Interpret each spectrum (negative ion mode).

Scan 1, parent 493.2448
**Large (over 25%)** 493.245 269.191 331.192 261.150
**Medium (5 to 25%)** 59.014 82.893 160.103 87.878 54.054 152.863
Tentative composition C26H37O9-. Confidence 0.81. CE 27.5.
Fragment ions: 59.014 C2H3O2-; 261.150 C16H21O3-; 269.191 C19H25O-; 331.192 C20H27O4-; 493.245 C26H37O9- precursor

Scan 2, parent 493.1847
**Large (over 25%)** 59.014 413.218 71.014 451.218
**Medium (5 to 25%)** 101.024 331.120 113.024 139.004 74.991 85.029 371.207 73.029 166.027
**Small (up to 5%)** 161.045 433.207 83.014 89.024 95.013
Tentative composition C22H34ClO10-. Confidence 0.66. CE 27.5.
Fragment ions: 59.014 C2H3O2-; 71.014 C3H3O2-; 73.029 C3H5O2-; 85.029 C4H5O2-; 101.024 C4H5O3-; 113.024 C5H5O3-; 161.045 C6H9O5-; 413.218 C21H33O8- (CHClO2 lost)
Candidates for C22H34O10 [M+Cl]-, with the chance of each: 18% CC1=CC(=O)CC(C)(C)C1CCC(C)OC1OC(COC(=O)CC(=O)O)C(O)C(O)C1O; 82% none of these

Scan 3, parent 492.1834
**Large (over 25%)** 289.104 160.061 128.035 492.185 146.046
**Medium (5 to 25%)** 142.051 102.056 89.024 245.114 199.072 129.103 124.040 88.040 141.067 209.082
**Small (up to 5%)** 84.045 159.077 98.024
Tentatively CC(=O)NC1C(O)OC(CO)C(O)C1OC(C)C(=O)NC(C)C(=O)NC(CCC(=O)O)C(=O)O or a related isomer (C19H31N3O12, [M-H]-). Confidence 0.50. CE 27.5.
Fragment ions: 84.045 C4H6NO-; 88.040 C3H6NO2-; 89.024 C3H5O3-; 102.056 C4H8NO2-; 124.040 C6H6NO2-; 128.035 C5H6NO3-; 129.103 C6H13N2O-; 141.067 C6H9N2O2-; 142.051 C6H8NO3-; 146.046 C5H8NO4-; 159.077 C6H11N2O3-; 160.061 C6H10NO4-; 199.072 C8H11N2O4-; 209.082 C11H13O4-; 245.114 C10H17N2O5-; 289.104 C11H17N2O7-; 492.185 C19H30N3O12- precursor
Candidates for C19H31N3O12 [M-H]-, with the chance of each: 13% CC(=O)NC1C(O)OC(CO)C(O)C1OC(C)C(=O)NC(C)C(=O)NC(CCC(=O)O)C(=O)O; 5% CC(=O)N(C(C)C(=O)NC(CCC(=O)O)C(=O)O)C1OC(CO)C(O)C(OC(C)C(=O)O)C1N; 82% none of these

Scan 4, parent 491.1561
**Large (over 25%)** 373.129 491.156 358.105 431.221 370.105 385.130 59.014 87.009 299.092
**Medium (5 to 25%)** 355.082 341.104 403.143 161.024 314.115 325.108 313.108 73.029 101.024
Likely formula C24H28O11 ([M-H]-, ion C24H27O11-). Confidence 0.72. CE 27.5.
Fragment ions: 59.014 C2H3O2-; 73.029 C3H5O2-; 87.009 C3H3O3-; 101.024 C4H5O3-; 161.024 C9H5O3-; 299.092 C17H15O5-; 313.108 C18H17O5-; 325.108 C19H17O5-; 341.104 C19H17O6-; 355.082 C19H15O7-; 358.105 C19H18O7-•; 370.105 C20H18O7-•; 373.129 C20H21O7-; 385.130 C21H21O7-; 491.156 C24H27O11- precursor

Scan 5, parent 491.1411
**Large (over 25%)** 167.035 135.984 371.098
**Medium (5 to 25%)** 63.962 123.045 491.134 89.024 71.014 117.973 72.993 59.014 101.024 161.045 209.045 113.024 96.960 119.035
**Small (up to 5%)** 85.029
Tentatively 6-O-Vanilloylsucrose, COc1cc(C(=O)OCC2OC(OC3(CO)OC(CO)C(O)C3O)C(O)C(O)C2O)ccc1O or a related isomer (C20H28O14, [M-H]-). Confidence 0.54. CE 27.5.
Fragment ions: 59.014 C2H3O2-; 71.014 C3H3O2-; 72.993 C2HO3-; 89.024 C3H5O3-; 101.024 C4H5O3-; 113.024 C5H5O3-; 119.035 C4H7O4-; 123.045 C7H7O2-; 161.045 C6H9O5-; 167.035 C8H7O4-; 209.045 C10H9O5-; 371.098 C16H19O10-

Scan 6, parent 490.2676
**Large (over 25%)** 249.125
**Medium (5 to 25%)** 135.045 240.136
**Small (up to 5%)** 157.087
Tentative composition C24H36N5O6-. Confidence 0.59. CE 27.5.
Fragment ions: 135.045 C8H7O2-; 240.136 C11H18N3O3-; 249.125 C13H17N2O3-
Candidates for C24H37N5O6 [M-H]-, with the chance of each: 12% CC(C)CC(N)C(=O)NC(CCC(N)=O)C(=O)NC(Cc1ccccc1)C(=O)NCCCC(=O)O (in silico); 88% none of these

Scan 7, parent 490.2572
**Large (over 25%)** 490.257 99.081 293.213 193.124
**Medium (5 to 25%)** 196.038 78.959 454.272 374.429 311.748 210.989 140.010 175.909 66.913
Tentative composition C23H41NO8P-. Confidence 0.64. CE 27.5.
Fragment ions: 78.959 O3P-; 99.081 C6H11O-; 193.124 C12H17O2-; 196.038 C5H11NO5P-; 293.213 C18H29O3-; 490.257 C23H41NO8P- precursor

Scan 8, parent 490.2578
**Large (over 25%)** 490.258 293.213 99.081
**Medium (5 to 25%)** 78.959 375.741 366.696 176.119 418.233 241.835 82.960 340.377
Tentative composition C23H41NO8P-. CE 27.5.

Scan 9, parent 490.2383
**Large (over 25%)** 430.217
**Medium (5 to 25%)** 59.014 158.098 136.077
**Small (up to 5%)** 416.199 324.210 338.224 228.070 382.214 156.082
Precursor loses C2H4O2 to 430.217. Small ions: 158.098 C11H12N-, 136.077 C8H10NO-, 59.014 C2H3O2-. Candidate ion formulas, none certain: C25H36N3O5S- (88% of fragment height). CE 27.5.

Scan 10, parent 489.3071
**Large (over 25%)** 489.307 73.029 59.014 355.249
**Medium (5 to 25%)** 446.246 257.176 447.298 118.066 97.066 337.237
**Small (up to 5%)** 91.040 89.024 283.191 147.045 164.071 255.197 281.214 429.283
Tentative composition C25H45O9-. Confidence 0.60. CE 27.5.
Fragment ions: 59.014 C2H3O2-; 73.029 C3H5O2-; 91.040 C3H7O3-; 97.066 C6H9O-; 257.176 C14H25O4-; 355.249 C20H35O5-; 447.298 C23H43O8- (C2H2O lost); 489.307 C25H45O9- precursor

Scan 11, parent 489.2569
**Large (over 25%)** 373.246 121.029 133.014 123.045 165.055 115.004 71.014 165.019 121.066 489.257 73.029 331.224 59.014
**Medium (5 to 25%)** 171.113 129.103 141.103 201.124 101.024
Small ions: 141.103 C7H13N2O-, 123.045 C7H7O2-, 115.004 C4H3O4-, 101.024 C4H5O3-, 73.029 C3H5O2-, 71.014 C3H3O2-, 59.014 C2H3O2-. CE 27.5.

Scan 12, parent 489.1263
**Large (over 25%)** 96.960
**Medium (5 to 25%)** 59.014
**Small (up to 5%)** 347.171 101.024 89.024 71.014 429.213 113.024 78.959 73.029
Small ions: 59.014 C2H3O2-. Candidate ion formulas, none certain: C24H26ClN2O5S- (94% of fragment height). CE 27.5.

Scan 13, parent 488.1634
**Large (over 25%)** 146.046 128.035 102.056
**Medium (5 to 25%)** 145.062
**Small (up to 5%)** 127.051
Small ions: 145.062 C5H9N2O3-, 128.035 C5H6NO3-, 102.056 C4H8NO2-. Candidate ion formulas, none certain: C18H26N5O11- (100% of fragment height). CE 27.5.

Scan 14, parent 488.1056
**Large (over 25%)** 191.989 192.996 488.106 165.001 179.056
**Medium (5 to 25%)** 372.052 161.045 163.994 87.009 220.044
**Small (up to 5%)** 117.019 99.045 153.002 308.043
Candidate ion formulas, none certain: C20H26NO9S2- (94% of fragment height). Top candidate: [M-H]- of C20H27NO9S2. Assuming C20H26NO9S2-: peaks explained: 220.044 C11H10NO2S-, 192.996 C9H5O3S-, 179.056 C6H11O6-, 165.001 C8H5O2S-, 161.045 C6H9O5-, 87.009 C3H3O3-. CE 27.5.

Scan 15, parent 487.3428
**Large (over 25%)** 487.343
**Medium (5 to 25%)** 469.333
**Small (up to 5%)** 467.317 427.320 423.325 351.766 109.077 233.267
Tentatively euscaphic acid, CC1CCC2(C(=O)O)CCC3(C)C(=CCC4C5(C)CC(O)C(O)C(C)(C)C5CCC43C)C2C1(C)O (C30H48O5, [M-H]-). Confidence 0.51. CE 27.5.
Fragment ions: 469.333 C30H45O4- (H2O lost); 487.343 C30H47O5- precursor
Candidates for C30H48O5 [M-H]-, with the chance of each: 51% euscaphic acid, CC1CCC2(C(=O)O)CCC3(C)C(=CCC4C5(C)CC(O)C(O)C(C)(C)C5CCC43C)C2C1(C)O; 17% uncaric acid, CC1CCC2(C(=O)O)CCC3(C)C(=CCC4C5(C)CCC(O)C(C)(C)C5C(O)CC43C)C2C1(C)O; 4% CC1CCC2(C(=O)O)CCC34CC3(CCC3C5(C)CC(O)C(O)C(C)(C)C5CCC34C)C2C1(C)O; 3% CC1CCC2(C(=O)O)CCC3(C)C(=CCC4C5(C)C(O)CC(O)C(C)(C)C5CCC43C)C2C1(C)O; 25% none of these

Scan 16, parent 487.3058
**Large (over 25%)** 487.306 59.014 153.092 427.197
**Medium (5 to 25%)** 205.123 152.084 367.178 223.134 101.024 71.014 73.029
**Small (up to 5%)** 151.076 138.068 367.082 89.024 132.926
Small ions: 101.024 C4H5O3-, 73.029 C3H5O2-, 71.014 C3H3O2-, 59.014 C2H3O2-. CE 27.5.

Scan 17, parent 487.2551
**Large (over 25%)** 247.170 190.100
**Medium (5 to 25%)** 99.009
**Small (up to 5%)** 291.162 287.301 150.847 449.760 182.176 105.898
Tentative composition C24H39O10-. Confidence 0.68. CE 27.5.
Fragment ions: 99.009 C4H3O3-; 190.100 C12H14O2-•; 247.170 C16H23O2-

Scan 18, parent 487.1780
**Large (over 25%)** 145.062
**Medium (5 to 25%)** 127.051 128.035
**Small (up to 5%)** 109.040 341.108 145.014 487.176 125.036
Candidate ion formulas, none certain: C17H31N2O14- (100% of fragment height); C30H23N4O3- (94% of fragment height). Assuming C17H31N2O14-: fragments: 145.062 C5H9N2O3-, 128.035 C5H6NO3-, 127.051 C5H7N2O2-, 109.040 C5H5N2O-. CE 27.5.

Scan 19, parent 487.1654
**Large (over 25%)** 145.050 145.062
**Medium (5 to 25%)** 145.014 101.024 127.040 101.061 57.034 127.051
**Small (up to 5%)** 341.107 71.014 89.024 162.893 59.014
Small ions: 145.062 C5H9N2O3-, 101.061 C5H9O2-, 101.024 C4H5O3-, 57.034 C3H5O-. CE 27.5.

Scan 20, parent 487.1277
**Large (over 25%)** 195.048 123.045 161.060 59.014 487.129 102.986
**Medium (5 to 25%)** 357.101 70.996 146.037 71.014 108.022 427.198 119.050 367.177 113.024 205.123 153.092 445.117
Small ions: 123.045 C7H7O2-, 113.024 C5H5O3-, 71.014 C3H3O2-, 59.014 C2H3O2-. CE 27.5.

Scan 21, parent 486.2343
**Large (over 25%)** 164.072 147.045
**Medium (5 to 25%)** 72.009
Tentative composition C23H36NO10-. Confidence 0.52. CE 27.5.
Fragment ions: 72.009 C2H2NO2-; 147.045 C9H7O2-; 164.072 C9H10NO2-

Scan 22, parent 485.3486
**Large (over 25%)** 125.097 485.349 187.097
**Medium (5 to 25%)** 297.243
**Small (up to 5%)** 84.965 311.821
Likely formula C27H50O7 ([M-H]-, ion C27H49O7-). Confidence 0.73. CE 27.5.
Fragment ions: 125.097 C8H13O-; 187.097 C9H15O4-; 485.349 C27H49O7- precursor
Candidates for C27H50O7 [M-H]-, with the chance of each: 37% 9-(2,12-dihydroxyoctadecanoyloxy)-9-oxononanoic acid, CCCCCCC(O)CCCCCCCCCC(O)C(=O)OC(=O)CCCCCCCC(=O)O; 8% 9-(8-carboxyoctanoyloxy)-10-hydroxyoctadecanoic acid, CCCCCCCCC(O)C(CCCCCCCC(=O)O)OC(=O)CCCCCCCC(=O)O; 55% none of these

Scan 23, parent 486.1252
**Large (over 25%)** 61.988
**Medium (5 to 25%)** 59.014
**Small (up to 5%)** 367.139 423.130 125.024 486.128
Small ions: 59.014 C2H3O2-. Candidate ion formulas, none certain: C24H26NO6P2- (95% of fragment height). CE 27.5.

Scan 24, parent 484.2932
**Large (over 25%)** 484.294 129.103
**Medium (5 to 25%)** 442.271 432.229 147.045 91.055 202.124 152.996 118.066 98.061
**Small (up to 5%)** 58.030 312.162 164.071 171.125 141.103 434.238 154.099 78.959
Small ions: 171.125 C7H15N4O-, 141.103 C7H13N2O-, 129.103 C6H13N2O-, 118.066 C8H8N-, 91.055 C7H7-, 58.030 C2H4NO-. Candidate ion formulas, none certain: C26H38N5O4- (76% of fragment height). CE 27.5.

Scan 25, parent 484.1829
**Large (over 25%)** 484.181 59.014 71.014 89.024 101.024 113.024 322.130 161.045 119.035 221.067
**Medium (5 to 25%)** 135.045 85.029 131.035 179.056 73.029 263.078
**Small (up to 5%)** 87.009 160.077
Tentative composition C22H30NO11-. Confidence 0.69. CE 27.5.
Fragment ions: 59.014 C2H3O2-; 71.014 C3H3O2-; 73.029 C3H5O2-; 85.029 C4H5O2-; 87.009 C3H3O3-; 89.024 C3H5O3-; 101.024 C4H5O3-; 113.024 C5H5O3-; 119.035 C4H7O4-; 131.035 C5H7O4-; 135.045 C8H7O2-; 160.077 C10H10NO-; 161.045 C6H9O5-; 179.056 C6H11O6-; 221.067 C8H13O7-; 263.078 C10H15O8-; 322.130 C16H20NO6-; 484.181 C22H30NO11- precursor

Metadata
Source given for the study: Selaginella moellendorffii
Acquired on: Q Exactive
Title: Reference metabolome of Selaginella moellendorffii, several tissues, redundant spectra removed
